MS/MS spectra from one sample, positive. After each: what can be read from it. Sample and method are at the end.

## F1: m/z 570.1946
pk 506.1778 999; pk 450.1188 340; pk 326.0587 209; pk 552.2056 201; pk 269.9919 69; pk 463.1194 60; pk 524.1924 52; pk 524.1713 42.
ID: Losses from the precursor: CH2O2 + H2O to 506.1778. Candidate ion formulas, none certain: C22H37NO14P+ 0.09. Observed at 11.2 min.

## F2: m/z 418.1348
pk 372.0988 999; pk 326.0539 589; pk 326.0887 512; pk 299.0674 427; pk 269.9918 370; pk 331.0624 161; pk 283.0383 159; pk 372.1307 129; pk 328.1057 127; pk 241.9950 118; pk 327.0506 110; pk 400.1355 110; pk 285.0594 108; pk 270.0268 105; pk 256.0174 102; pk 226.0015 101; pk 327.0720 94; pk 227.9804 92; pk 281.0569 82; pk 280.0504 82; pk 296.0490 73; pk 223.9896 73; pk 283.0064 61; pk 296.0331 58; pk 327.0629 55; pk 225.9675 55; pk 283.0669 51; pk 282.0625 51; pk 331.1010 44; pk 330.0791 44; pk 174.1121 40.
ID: Losses from the precursor: CH2O2 to 372.1307. Candidate ion formulas, none certain: C21H21N3NaO5+ 0.14. Observed at 11.2 min.

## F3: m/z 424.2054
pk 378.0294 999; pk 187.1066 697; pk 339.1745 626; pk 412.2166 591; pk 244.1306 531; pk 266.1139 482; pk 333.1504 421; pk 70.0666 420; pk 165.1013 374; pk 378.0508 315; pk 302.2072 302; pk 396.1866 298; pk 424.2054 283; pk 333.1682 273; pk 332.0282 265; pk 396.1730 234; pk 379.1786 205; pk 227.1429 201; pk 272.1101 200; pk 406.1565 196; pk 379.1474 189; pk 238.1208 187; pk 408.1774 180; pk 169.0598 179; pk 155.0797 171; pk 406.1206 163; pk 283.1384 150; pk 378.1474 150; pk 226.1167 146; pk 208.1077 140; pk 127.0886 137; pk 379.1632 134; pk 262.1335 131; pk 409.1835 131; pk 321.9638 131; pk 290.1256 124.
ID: Losses from the precursor: C2H4 to 396.1730, C2H7N to 379.1474. Fragments with one fitting formula: 70.0666 C4H8N+. Commonly read as 70.0666 (proline immonium), though other structures fit. Observed at 11.5 min.

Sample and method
Source: Aspergillus sydowii
MS platform: TripleTOF 5600
This injection: material: culture supernatant; method: TripleTOF 5600+ positive, Phenyl-Hexyl nanoLC; treatment: 1 M NaCl (optimal); strain: EXF-12860; time: 4 days
Dataset: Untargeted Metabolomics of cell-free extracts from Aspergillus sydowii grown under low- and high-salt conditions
